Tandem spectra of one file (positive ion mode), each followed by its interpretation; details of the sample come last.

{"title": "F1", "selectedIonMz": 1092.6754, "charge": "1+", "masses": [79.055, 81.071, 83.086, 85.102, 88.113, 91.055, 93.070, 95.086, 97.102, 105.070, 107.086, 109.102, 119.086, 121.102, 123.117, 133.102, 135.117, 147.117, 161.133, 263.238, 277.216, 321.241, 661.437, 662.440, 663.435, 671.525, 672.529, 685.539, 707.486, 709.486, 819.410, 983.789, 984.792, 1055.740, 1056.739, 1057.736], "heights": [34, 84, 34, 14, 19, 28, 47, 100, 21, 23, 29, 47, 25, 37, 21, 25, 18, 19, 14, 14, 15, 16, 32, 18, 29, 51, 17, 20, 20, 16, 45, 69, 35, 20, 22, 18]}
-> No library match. No formula scored well. Small ions: 133.102 C10H13+, 123.117 C9H15+, 121.102 C9H13+, 119.086 C9H11+, 109.102 C8H13+, 107.086 C8H11+, 105.070 C8H9+, 97.102 C7H13+, 95.086 C7H11+, 93.070 C7H9+, 91.055 C7H7+, 88.113 C5H14N+, 85.102 C6H13+, 83.086 C6H11+, 81.071 C6H9+, 79.055 C6H7+. Elutes at 14.3 min.

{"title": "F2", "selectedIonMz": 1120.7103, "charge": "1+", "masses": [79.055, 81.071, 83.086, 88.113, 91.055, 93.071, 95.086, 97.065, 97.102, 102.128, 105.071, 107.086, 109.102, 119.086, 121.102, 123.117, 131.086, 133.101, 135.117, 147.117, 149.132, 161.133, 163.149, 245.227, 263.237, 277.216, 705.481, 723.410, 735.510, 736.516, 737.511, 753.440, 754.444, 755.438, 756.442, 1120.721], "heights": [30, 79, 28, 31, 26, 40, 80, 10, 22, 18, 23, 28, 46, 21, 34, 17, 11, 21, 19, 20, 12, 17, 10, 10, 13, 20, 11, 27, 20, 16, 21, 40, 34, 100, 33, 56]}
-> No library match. No formula scored well. Small ions: 135.117 C10H15+, 133.101 C10H13+, 123.117 C9H15+, 121.102 C9H13+, 119.086 C9H11+, 109.102 C8H13+, 107.086 C8H11+, 105.071 C8H9+, 102.128 C6H16N+, 97.102 C7H13+, 95.086 C7H11+, 93.071 C7H9+, 91.055 C7H7+, 88.113 C5H14N+, 83.086 C6H11+, 81.071 C6H9+, 79.055 C6H7+. Elutes at 14.3 min.

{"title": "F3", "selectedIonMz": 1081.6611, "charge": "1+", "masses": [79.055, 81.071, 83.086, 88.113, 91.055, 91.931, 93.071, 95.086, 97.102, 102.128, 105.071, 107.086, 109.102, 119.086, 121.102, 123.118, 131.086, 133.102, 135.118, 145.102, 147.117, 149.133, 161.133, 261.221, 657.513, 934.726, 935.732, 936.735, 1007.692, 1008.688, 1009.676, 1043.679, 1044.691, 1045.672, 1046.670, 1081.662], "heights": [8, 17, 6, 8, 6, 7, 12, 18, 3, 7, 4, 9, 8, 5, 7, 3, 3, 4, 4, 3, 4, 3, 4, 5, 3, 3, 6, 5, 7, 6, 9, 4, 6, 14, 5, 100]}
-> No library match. No formula scored well. Small ions: 161.133 C12H17+, 149.133 C11H17+, 147.117 C11H15+, 145.102 C11H13+, 135.118 C10H15+, 133.102 C10H13+, 131.086 C10H11+, 123.118 C9H15+, 121.102 C9H13+, 119.086 C9H11+, 109.102 C8H13+, 107.086 C8H11+, 105.071 C8H9+, 102.128 C6H16N+, 97.102 C7H13+, 95.086 C7H11+, 93.071 C7H9+, 91.055 C7H7+, 88.113 C5H14N+, 83.086 C6H11+, 81.071 C6H9+, 79.055 C6H7+. Elutes at 14.3 min.

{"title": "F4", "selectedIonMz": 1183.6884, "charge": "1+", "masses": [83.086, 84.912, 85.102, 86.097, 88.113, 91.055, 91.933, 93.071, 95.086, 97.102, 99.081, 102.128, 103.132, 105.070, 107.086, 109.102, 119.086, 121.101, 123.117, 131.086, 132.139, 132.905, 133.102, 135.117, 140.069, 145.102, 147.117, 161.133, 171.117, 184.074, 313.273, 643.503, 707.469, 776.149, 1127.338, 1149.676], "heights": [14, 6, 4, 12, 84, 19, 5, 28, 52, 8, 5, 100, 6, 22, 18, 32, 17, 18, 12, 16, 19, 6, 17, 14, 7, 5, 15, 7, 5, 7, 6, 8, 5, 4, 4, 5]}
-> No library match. No formula scored well. Small ions: 145.102 C11H13+, 133.102 C10H13+, 132.139 C7H18NO+, 131.086 C10H11+, 121.101 C9H13+, 109.102 C8H13+, 107.086 C8H11+, 105.070 C8H9+, 102.128 C6H16N+, 97.102 C7H13+, 95.086 C7H11+, 93.071 C7H9+, 91.055 C7H7+, 88.113 C5H14N+, 86.097 C5H12N+, 83.086 C6H11+. Elutes at 14.3 min.

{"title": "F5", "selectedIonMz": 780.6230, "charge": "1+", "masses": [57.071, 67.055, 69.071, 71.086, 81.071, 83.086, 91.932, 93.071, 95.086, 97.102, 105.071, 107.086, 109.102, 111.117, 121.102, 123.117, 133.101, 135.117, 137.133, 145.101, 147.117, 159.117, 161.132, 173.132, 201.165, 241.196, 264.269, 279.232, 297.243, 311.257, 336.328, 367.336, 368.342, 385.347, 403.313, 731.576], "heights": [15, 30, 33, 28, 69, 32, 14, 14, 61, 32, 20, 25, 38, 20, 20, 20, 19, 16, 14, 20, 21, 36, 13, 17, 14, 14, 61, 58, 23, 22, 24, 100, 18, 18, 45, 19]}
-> Best ion formula, uncertain: C42H86NO11+. This spectrum alone may not be enough to confirm it. Estimated probability 0.51. Elutes at 14.3 min.
Peaks:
  57.071 = C4H9+
  67.055 = C5H7+
  69.071 = C5H9+
  71.086 = C5H11+
  81.071 = C6H9+
  83.086 = C6H11+
  93.071 = C7H9+
  95.086 = C7H11+
  97.102 = C7H13+
  105.071 = C8H9+
  107.086 = C8H11+
  109.102 = C8H13+
  111.117 = C8H15+
  121.102 = C9H13+
  123.117 = C9H15+
  133.101 = C10H13+
  135.117 = C10H15+
  137.133 = C10H17+
  145.101 = C11H13+
  147.117 = C11H15+
  159.117 = C12H15+
  161.132 = C12H17+
  173.132 = C13H17+
  201.165 = C15H21+
  241.196 = C18H25+
  264.269 = C18H34N+
  279.232 = C18H31O2+
  297.243 = C18H33O3+
  311.257 = C19H35O3+
  336.328 = C22H42NO+
  367.336 = C27H43+
  385.347 = C27H45O+
  731.576 = C41H79O10+

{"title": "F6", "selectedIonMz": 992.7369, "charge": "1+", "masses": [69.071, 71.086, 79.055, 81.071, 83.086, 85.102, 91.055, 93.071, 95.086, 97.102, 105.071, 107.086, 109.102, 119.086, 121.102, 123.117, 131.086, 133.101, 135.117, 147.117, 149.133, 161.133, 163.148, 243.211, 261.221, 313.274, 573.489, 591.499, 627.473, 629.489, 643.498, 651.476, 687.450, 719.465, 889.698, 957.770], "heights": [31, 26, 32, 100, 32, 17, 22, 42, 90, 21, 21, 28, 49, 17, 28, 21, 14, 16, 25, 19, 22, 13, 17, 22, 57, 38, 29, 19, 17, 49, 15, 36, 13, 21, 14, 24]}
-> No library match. No formula scored well. Small ions: 149.133 C11H17+, 135.117 C10H15+, 131.086 C10H11+, 123.117 C9H15+, 121.102 C9H13+, 119.086 C9H11+, 109.102 C8H13+, 107.086 C8H11+, 105.071 C8H9+, 97.102 C7H13+, 95.086 C7H11+, 93.071 C7H9+, 91.055 C7H7+, 85.102 C6H13+, 83.086 C6H11+, 81.071 C6H9+, 79.055 C6H7+, 71.086 C5H11+, 69.071 C5H9+. Elutes at 14.3 min.

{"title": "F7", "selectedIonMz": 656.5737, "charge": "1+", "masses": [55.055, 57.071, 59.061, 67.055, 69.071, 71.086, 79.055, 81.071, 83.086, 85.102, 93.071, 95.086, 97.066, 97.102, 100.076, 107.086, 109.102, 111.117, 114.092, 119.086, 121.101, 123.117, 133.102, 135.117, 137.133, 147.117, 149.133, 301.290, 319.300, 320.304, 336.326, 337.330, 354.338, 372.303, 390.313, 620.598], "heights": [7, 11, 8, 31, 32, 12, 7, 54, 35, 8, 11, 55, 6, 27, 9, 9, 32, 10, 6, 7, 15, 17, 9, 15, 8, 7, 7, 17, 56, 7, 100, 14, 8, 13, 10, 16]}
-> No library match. Ranked ion formulas (unconfirmed): C39H79NO4P+ (92% of fragment height). Neutral losses: HCl to 620.598. Small ions: 147.117 C11H15+, 137.133 C10H17+, 133.102 C10H13+, 123.117 C9H15+, 121.101 C9H13+, 119.086 C9H11+, 111.117 C8H15+, 109.102 C8H13+, 107.086 C8H11+, 97.102 C7H13+, 95.086 C7H11+, 93.071 C7H9+, 85.102 C6H13+, 83.086 C6H11+, 81.071 C6H9+, 79.055 C6H7+, 71.086 C5H11+, 69.071 C5H9+, 67.055 C5H7+, 59.061 C2H7N2+, 57.071 C4H9+, 55.055 C4H7+. Elutes at 14.3 min.

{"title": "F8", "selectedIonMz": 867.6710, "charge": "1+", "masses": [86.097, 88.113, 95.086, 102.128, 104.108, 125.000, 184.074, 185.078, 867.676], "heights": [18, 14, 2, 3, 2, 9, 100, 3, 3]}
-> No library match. No formula scored well. Small ions: 88.113 C5H14N+, 86.097 C5H12N+. Elutes at 14.3 min.

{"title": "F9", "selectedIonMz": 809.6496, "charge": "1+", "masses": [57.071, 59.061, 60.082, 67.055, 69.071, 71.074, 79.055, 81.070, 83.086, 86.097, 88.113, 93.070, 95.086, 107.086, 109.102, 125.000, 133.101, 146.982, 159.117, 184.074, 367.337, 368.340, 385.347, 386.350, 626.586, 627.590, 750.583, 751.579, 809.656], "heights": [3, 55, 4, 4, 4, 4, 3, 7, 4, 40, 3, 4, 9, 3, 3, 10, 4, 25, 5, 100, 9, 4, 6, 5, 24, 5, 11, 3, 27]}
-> Best ion formula, uncertain: C45H91N2NaO6P+. Estimated probability 0.58. Elutes at 14.3 min.
Peaks:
  59.061 = C2H7N2+
  81.070 = C6H9+
  86.097 = C5H12N+
  93.070 = C7H9+
  95.086 = C7H11+
  159.117 = C12H15+
  750.583 = C42H82NNaO6P+
  809.656 = C45H91N2NaO6P+ precursor

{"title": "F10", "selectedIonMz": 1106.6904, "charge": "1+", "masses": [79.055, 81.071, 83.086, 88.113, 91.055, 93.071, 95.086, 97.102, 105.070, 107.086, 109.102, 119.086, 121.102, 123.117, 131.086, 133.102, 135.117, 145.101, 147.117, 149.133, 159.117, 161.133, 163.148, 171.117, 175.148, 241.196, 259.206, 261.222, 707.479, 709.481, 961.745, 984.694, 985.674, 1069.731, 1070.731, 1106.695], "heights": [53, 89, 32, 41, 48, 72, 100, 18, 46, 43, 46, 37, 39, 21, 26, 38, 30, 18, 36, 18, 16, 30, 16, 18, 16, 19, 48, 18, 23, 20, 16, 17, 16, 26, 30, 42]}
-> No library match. No formula scored well. Small ions: 135.117 C10H15+, 133.102 C10H13+, 131.086 C10H11+, 123.117 C9H15+, 121.102 C9H13+, 119.086 C9H11+, 109.102 C8H13+, 107.086 C8H11+, 105.070 C8H9+, 97.102 C7H13+, 95.086 C7H11+, 93.071 C7H9+, 91.055 C7H7+, 88.113 C5H14N+, 83.086 C6H11+, 81.071 C6H9+, 79.055 C6H7+. Elutes at 14.3 min.

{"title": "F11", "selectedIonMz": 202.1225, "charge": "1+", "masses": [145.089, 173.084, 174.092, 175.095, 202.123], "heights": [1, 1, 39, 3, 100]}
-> [M+H]+ of C13H15NO; best candidate, uncertain: 6-ethoxy-2,4-dimethylquinoline, CCOc1ccc2nc(C)cc(C)c2c1. Likely class: Quinolines and derivatives. Estimated probability 0.67. Elutes at 14.3 min.
Peaks:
  174.092 = C11H12NO+
  202.123 = C13H16NO+ precursor
Structure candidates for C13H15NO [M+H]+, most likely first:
  6-ethoxy-2,4-dimethylquinoline, CCOc1ccc2nc(C)cc(C)c2c1: 0.67
  other: 0.33

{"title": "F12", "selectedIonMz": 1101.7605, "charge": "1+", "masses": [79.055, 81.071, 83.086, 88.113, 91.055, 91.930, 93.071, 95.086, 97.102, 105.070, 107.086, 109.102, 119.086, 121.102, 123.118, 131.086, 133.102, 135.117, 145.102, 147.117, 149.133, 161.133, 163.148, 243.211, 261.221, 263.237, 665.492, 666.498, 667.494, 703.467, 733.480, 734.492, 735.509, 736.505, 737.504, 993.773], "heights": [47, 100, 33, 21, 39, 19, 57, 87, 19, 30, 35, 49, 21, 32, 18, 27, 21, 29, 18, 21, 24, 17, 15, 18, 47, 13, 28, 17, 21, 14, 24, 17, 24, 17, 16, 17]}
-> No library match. No formula scored well. Small ions: 147.117 C11H15+, 145.102 C11H13+, 133.102 C10H13+, 131.086 C10H11+, 123.118 C9H15+, 121.102 C9H13+, 119.086 C9H11+, 109.102 C8H13+, 107.086 C8H11+, 105.070 C8H9+, 97.102 C7H13+, 95.086 C7H11+, 93.071 C7H9+, 91.055 C7H7+, 88.113 C5H14N+, 83.086 C6H11+, 81.071 C6H9+, 79.055 C6H7+. Elutes at 14.3 min.

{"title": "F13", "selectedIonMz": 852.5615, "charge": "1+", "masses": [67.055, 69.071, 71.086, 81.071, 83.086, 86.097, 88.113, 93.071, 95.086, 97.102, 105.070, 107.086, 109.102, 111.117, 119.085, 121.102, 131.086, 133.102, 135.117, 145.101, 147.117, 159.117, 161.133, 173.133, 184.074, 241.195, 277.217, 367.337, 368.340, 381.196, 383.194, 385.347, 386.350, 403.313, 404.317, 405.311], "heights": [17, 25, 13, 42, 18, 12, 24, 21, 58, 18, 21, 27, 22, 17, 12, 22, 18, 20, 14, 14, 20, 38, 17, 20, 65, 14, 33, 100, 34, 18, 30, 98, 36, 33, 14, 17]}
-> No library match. No formula scored well. Small ions: 135.117 C10H15+, 133.102 C10H13+, 121.102 C9H13+, 111.117 C8H15+, 109.102 C8H13+, 107.086 C8H11+, 105.070 C8H9+, 97.102 C7H13+, 95.086 C7H11+, 93.071 C7H9+, 88.113 C5H14N+, 86.097 C5H12N+, 83.086 C6H11+, 81.071 C6H9+, 71.086 C5H11+, 69.071 C5H9+, 67.055 C5H7+. Elutes at 14.3 min.

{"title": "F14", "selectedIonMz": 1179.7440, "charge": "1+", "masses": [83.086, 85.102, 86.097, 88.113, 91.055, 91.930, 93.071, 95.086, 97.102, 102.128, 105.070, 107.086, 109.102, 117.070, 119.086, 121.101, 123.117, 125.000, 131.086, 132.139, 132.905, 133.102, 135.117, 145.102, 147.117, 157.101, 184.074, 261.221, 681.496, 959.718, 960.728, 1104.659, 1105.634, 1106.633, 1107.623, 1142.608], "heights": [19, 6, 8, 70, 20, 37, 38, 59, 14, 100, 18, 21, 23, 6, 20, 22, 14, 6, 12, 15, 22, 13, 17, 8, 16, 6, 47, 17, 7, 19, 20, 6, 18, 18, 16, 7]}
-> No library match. No formula scored well. Small ions: 145.102 C11H13+, 133.102 C10H13+, 132.139 C7H18NO+, 131.086 C10H11+, 123.117 C9H15+, 121.101 C9H13+, 119.086 C9H11+, 117.070 C9H9+, 109.102 C8H13+, 107.086 C8H11+, 105.070 C8H9+, 102.128 C6H16N+, 97.102 C7H13+, 95.086 C7H11+, 93.071 C7H9+, 91.055 C7H7+, 88.113 C5H14N+, 86.097 C5H12N+, 85.102 C6H13+, 83.086 C6H11+. Elutes at 14.4 min.

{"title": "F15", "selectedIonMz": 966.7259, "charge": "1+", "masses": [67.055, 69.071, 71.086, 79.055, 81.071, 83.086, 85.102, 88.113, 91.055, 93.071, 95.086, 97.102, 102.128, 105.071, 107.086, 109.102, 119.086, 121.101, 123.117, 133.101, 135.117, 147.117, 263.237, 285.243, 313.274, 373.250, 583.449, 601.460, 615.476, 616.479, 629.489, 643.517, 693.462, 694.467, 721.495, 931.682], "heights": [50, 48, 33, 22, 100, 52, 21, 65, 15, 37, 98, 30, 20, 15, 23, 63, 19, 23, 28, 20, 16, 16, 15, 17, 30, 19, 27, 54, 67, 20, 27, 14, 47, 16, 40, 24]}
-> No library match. No formula scored well. Small ions: 123.117 C9H15+, 121.101 C9H13+, 119.086 C9H11+, 109.102 C8H13+, 107.086 C8H11+, 105.071 C8H9+, 102.128 C6H16N+, 97.102 C7H13+, 95.086 C7H11+, 93.071 C7H9+, 91.055 C7H7+, 88.113 C5H14N+, 85.102 C6H13+, 83.086 C6H11+, 81.071 C6H9+, 79.055 C6H7+, 71.086 C5H11+, 69.071 C5H9+, 67.055 C5H7+. Elutes at 14.4 min.

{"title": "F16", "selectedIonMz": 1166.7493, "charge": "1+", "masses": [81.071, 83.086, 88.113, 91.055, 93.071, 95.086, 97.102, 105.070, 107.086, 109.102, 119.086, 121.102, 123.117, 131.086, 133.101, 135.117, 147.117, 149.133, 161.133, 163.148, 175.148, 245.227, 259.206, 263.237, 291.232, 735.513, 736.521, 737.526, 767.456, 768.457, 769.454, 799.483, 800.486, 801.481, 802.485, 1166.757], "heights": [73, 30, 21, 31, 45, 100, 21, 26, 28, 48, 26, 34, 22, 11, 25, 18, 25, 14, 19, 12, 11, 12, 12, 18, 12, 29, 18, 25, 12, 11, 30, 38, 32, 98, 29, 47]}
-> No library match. No formula scored well. Small ions: 149.133 C11H17+, 133.101 C10H13+, 131.086 C10H11+, 123.117 C9H15+, 121.102 C9H13+, 119.086 C9H11+, 109.102 C8H13+, 107.086 C8H11+, 105.070 C8H9+, 97.102 C7H13+, 95.086 C7H11+, 93.071 C7H9+, 91.055 C7H7+, 88.113 C5H14N+, 83.086 C6H11+, 81.071 C6H9+. Elutes at 14.4 min.

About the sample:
Species: Homo sapiens
Instrument: Q-Exactive
Preparation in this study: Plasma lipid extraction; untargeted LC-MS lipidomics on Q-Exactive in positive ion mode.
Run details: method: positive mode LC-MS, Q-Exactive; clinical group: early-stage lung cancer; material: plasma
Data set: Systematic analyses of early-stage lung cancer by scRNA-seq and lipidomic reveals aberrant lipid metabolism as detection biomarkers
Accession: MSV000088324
